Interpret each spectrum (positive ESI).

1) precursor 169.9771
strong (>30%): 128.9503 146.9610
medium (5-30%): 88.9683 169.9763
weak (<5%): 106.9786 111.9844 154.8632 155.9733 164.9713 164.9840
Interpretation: Reads as inorganic or metal-containing ion. (p = 0.80). Observed at 8.5 min.

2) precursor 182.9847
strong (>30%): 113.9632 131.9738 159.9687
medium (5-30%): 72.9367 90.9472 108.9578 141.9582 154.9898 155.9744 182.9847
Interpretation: Reads as inorganic or metal-containing ion. (p = 0.80). Observed at 8.5 min.

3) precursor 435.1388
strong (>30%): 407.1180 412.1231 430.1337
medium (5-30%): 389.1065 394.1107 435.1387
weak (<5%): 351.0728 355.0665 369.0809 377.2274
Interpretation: Tentative composition C18H29KNaO8+. Another ion of the same compound would help confirm this. Much of the strong signal is not assigned to this ion. Observed at 8.5 min.

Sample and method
Instrument: LTQ Orbitrap Elite
Run details: run type: blank
Data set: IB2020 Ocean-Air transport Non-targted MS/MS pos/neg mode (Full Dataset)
